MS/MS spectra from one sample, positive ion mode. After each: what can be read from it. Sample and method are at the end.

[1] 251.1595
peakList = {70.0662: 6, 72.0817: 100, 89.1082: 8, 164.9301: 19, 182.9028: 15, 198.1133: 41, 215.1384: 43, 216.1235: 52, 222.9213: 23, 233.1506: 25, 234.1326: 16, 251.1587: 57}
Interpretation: Losses from the precursor: H2O to 233.1506, H2O + NH3 to 216.1235. Fragments with one fitting formula: 89.1082 C4H13N2+. No formula scored well. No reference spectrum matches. RT = 1.1 min Collision energy 30.

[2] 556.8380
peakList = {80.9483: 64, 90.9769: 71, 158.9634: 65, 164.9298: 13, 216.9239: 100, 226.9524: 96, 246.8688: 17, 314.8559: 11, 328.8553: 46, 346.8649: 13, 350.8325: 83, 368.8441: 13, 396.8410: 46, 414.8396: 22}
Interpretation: Reads as inorganic or metal-containing ion. Estimated probability 0.80. RT = 1.1 min Collision energy 30.

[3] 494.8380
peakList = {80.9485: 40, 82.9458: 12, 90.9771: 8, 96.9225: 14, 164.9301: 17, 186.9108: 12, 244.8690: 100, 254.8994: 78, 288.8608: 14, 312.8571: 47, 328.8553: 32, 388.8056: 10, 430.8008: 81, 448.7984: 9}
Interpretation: Reads as inorganic or metal-containing ion. Estimated probability 0.80. RT = 1.1 min Collision energy 30.

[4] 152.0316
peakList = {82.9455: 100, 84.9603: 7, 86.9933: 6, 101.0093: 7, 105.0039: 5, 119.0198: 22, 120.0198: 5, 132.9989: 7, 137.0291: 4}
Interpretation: Composition C5H7NNaO3+; not identified further. Another ion of the same compound would help confirm this. Some main peaks are unassigned, so the spectrum may be mixed. RT = 1.1 min Collision energy 30.

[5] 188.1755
peakList = {72.0817: (100, "C4H10N+"), 100.0768: (72, "C5H10NO+ loss of C4H12N2"), 117.1024: (23, "C5H13N2O+ loss of C4H9N"), 171.1491: (57, "C9H19N2O+ loss of NH3"), 188.1756: (55, "precursor")}
Interpretation: Tentatively N1-Acetylspermidine, CC(=O)NCCCNCCCCN (C9H21N3O, [M+H]+). Likely class: Carboximidic acids and derivatives. Estimated probability 0.52. RT = 1.2 min Collision energy 30.
Structure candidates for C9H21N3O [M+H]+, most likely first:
- N1-Acetylspermidine, CC(=O)NCCCNCCCCN: 52%
- N8-Acetylspermidine, CC(=O)NCCCCNCCCN: 6%
- other: 42%

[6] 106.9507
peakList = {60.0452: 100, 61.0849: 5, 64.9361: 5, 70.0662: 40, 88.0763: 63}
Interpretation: No formula scored well. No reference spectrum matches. RT = 1.2 min Collision energy 30.

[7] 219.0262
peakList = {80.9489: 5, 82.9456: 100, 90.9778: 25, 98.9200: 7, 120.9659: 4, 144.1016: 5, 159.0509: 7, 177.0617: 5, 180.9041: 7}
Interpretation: Reads as inorganic or metal-containing ion. This scan alone may not settle the call. Estimated probability 0.78. RT = 1.2 min Collision energy 30.

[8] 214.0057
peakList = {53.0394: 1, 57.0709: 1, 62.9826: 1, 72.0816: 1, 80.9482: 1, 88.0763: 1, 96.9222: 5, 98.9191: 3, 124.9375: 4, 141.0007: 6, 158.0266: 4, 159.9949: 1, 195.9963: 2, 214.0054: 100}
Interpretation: Losses from the precursor: H2O to 195.9963. No formula scored well. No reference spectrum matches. RT = 1.2 min Collision energy 30.

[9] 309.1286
peakList = {81.0340: (10, "C5H5O+"), 97.0291: (25, "C5H5O2+"), 130.0508: (52, "C5H8NO3+"), 147.0770: (16, "C5H11N2O3+"), 157.0608: (10, "C6H9N2O3+"), 191.0405: 26, 208.0600: 65, 225.0866: 100, 226.0699: 17, 237.0860: 15, 238.0722: (20, "C11H12NO5+ loss of H9NO3"), 256.0807: 24, 273.1086: (98, "C11H17N2O6+ loss of 2 H2O"), 291.1188: (20, "C11H19N2O7+ loss of H2O")}
Interpretation: C11H21N2O8+; most likely C11H20N2O8 as [M+H]+. No structure assigned. Likely class: Carboxylic acids and derivatives. Estimated probability 0.99. RT = 1.2 min Collision energy 30.
Structure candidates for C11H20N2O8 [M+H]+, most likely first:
- NC(=O)CCC(NCC(=O)C(O)C(O)C(O)CO)C(=O)O: 45%
- NC(=O)CCC(NC(C=O)C(O)C(O)C(O)CO)C(=O)O (in silico): 3%
- other: 52%

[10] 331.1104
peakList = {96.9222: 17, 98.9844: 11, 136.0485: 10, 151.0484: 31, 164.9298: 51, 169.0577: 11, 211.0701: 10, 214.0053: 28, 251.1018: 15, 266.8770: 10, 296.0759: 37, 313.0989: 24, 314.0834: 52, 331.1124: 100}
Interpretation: Composition C11H20N2NaO8+; not identified further. Another ion of the same compound would help confirm this. RT = 1.3 min Collision energy 30.

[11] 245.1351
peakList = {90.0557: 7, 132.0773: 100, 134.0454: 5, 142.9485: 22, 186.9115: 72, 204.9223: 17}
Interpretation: Composition C8H17N6O3+; not identified further. Another ion of the same compound would help confirm this. RT = 1.3 min Collision energy 30.

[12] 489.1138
peakList = {80.9483: 21, 82.9456: 4, 138.9074: 5, 164.9296: 11, 184.0743: (38, "C5H15NO4P+"), 196.8642: 7, 198.8612: 5, 226.0829: (5, "C9H12N3O4+"), 264.0389: (100, "C7H11N3O6P+"), 266.8766: 4, 288.8606: 6, 306.8722: 4, 360.0607: (15, "C12H15N3O8P+")}
Interpretation: Tentative composition C14H27N4O11P2+. This spectrum alone may not be enough to confirm it. Estimated probability 0.64. RT = 1.3 min Collision energy 30.

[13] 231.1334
peakList = {70.0662: (12, "C4H8N+ pyrrolinium (proline/pyrrolidine immonium)"), 116.0709: (100, "C5H10NO2+"), 124.9374: 4, 142.9484: 7}
Interpretation: Likely Proline, O=C(O)C1CCCN1 (C5H9NO2, [2M+H]+). Likely class: Carboxylic acids and derivatives. Another ion of the same compound would help confirm this. Estimated probability 0.86. RT = 1.3 min Collision energy 30.

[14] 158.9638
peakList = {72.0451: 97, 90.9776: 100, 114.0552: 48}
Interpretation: No formula scored well. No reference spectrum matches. RT = 1.4 min Collision energy 30.

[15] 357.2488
peakList = {57.0709: (6, "C4H9+"), 71.0863: (6, "C5H11+"), 72.0817: (11, "C4H10N+"), 75.0271: 4, 84.0811: (4, "C5H10N+"), 85.1017: (4, "C6H13+"), 117.0737: 4, 119.0111: 3, 120.9669: 4, 142.0867: (7, "C7H12NO2+"), 164.9299: 5, 170.0815: (4, "C8H12NO3+"), 229.1539: 11, 357.2514: (100, "precursor")}
Interpretation: C17H33N4O4+; most likely C17H32N4O4 as [M+H]+. No structure assigned. This spectrum alone may not be enough to confirm it. Estimated probability 0.70. RT = 1.4 min Collision energy 30.

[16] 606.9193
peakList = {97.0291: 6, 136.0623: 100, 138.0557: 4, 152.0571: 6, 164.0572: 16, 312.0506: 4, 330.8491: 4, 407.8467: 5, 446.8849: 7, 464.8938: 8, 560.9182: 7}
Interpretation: Fragments with one fitting formula: 164.0572 C6H6N5O+, 136.0623 C5H6N5+, 97.0291 C5H5O2+. No formula scored well. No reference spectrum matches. RT = 1.5 min Collision energy 30.

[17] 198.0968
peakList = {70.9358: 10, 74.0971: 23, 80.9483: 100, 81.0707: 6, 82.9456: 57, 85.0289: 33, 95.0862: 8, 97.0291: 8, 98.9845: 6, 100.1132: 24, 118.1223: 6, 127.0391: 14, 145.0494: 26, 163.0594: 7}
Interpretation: Tentative composition C6H16NO6+. Some main peaks are unassigned, so the spectrum may be mixed. RT = 1.5 min Collision energy 30.

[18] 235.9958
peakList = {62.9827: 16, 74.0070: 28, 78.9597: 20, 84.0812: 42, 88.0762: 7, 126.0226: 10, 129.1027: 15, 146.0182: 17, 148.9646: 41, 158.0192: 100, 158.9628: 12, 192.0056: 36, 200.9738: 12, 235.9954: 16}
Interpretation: No formula scored well. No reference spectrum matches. RT = 1.5 min Collision energy 30.

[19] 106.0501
peakList = {60.0455: (100, "C2H6NO+ loss of CH2O2"), 88.0402: (15, "C3H6NO2+ loss of H2O")}
Interpretation: Likely SERINE, NC(CO)C(=O)O (C3H7NO3, [M+H]+). Likely class: Carboxylic acids and derivatives. This scan alone may not settle the call. Estimated probability 0.77. RT = 1.5 min Collision energy 30.
Structure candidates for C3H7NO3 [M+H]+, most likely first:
- SERINE, NC(CO)C(=O)O: 77%
- other: 23%

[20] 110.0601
peakList = {55.0551: (9, "C4H7+ loss of C2HNO"), 67.0551: (17, "C5H7+ loss of HNCO"), 82.0663: (25, "C5H8N+ loss of CO"), 83.0610: 8, 98.9135: 8, 110.0608: (100, "precursor")}
Interpretation: Composition C6H8NO+; not identified further. This scan alone may not settle the call. Estimated probability 0.95. RT = 1.5 min Collision energy 30.

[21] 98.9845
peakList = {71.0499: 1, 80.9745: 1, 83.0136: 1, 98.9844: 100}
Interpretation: Composition H4O4P+; not identified further. Possibly formed in the source. RT = 1.6 min Collision energy 30.

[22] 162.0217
peakList = {58.9959: (30, "C2H3S+"), 76.0399: (7, "C2H6NO2+ loss of C3H2OS"), 86.9903: (29, "C3H3OS+ loss of C2H5NO2"), 88.0221: (5, "C3H6NS+ loss of C2H2O3"), 116.0175: (100, "C4H6NOS+ loss of CH2O2"), 144.0113: (26, "C5H6NO2S+ loss of H2O"), 162.0216: (16, "precursor")}
Interpretation: C5H8NO3S+; most likely C5H7NO3S as [M+H]+. No structure assigned. Likely class: Carboxylic acids and derivatives. Estimated probability 0.86. RT = 1.7 min Collision energy 30.
Structure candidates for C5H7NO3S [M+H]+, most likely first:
- 2-(thiirane-2-carbonylamino)acetic acid, O=C(O)CNC(=O)C1CS1: 14%
- 2-(2-sulfanylidenepropanoylamino)acetic acid, CC(=S)C(=O)NCC(=O)O (in silico): 5%
- other: 81%

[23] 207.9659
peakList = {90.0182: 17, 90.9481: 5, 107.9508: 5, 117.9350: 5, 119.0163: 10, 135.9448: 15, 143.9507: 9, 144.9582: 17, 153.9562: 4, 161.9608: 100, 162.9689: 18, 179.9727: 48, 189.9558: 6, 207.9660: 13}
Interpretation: Reads as inorganic or metal-containing ion. Estimated probability 0.80. RT = 1.7 min Collision energy 30.

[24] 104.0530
peakList = {56.0503: (48, "C3H6N+ loss of CH4S"), 60.0818: (4, "C3H10N+ loss of CS"), 61.0117: (100, "C2H5S+ loss of C2H5N")}
Interpretation: C4H10NS+; most likely C4H9NS as [M+H]+. No structure assigned. This scan alone may not settle the call. Estimated probability 0.88. RT = 1.7 min Collision energy 30.
Structure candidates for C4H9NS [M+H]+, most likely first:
- CSCCC=N (in silico): 15%
- 1-(methylsulfanylmethyl)aziridine, CSCN1CC1: 9%
- N-(methylsulfanylmethyl)ethenamine, C=CNCSC: 5%
- other: 71%

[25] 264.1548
peakList = {84.0452: (32, "C4H6NO+"), 90.0556: (15, "C3H8NO2+"), 98.0607: (9, "C5H8NO+"), 116.0709: (45, "C5H10NO2+"), 122.0712: (100, "C6H8N3+"), 130.0506: (97, "C5H8NO3+"), 144.0470: 25, 148.0427: 14, 173.0918: (10, "C7H13N2O3+ loss of C3H9NO2"), 184.0604: 51, 201.0873: (16, "C8H13N2O4+ loss of C2H9NO"), 202.0726: 29, 217.1273: 10, 219.0978: (29, "C8H15N2O5+ loss of C2H7N")}
Interpretation: C10H22N3O5+; most likely C10H18N2O5 as [M+NH4]+. No structure assigned. Likely class: Carboxylic acids and derivatives. Estimated probability 0.76. RT = 1.8 min Collision energy 30.

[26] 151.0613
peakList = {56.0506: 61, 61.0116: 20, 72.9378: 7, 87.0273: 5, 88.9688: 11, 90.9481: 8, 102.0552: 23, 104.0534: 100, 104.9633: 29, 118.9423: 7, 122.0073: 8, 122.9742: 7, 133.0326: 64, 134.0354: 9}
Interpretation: Likely Methionine, CSCCC(N)C(=O)O (C5H11NO2S, [M+H]+). Likely class: Carboxylic acids and derivatives. What was isolated is the M+1 isotope of that ion. Estimated probability 0.86. RT = 1.8 min Collision energy 30.

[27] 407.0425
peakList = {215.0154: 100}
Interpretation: Composition C12H16NaO14+; not identified further. Another ion of the same compound would help confirm this. RT = 1.8 min Collision energy 30.

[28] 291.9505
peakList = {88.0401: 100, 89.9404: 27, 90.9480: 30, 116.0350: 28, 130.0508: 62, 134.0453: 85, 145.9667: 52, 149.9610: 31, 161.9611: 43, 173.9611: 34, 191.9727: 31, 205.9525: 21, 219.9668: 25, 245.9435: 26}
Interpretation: Reads as inorganic or metal-containing ion. Estimated probability 0.80. RT = 1.8 min Collision energy 30.

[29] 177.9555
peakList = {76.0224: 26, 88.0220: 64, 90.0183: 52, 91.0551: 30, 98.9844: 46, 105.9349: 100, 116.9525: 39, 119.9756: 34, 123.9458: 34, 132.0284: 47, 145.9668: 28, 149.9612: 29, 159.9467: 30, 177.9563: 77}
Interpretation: Reads as inorganic or metal-containing ion. Estimated probability 0.80. RT = 1.9 min Collision energy 30.

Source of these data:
Organism or sample type: Homo sapiens
Mass spectrometer: Agilent 6545 QTOF
This injection: material: breast cancer cells; genotype: KDM2B knockdown (shKDM2B); strain: MDA-MB-231; extract: 80% methanol; chromatography: Reversed phase; Agilent InfityLab Poroshell 120 SB-C18 (100 x 2.1mm, 2.7um)
Dataset: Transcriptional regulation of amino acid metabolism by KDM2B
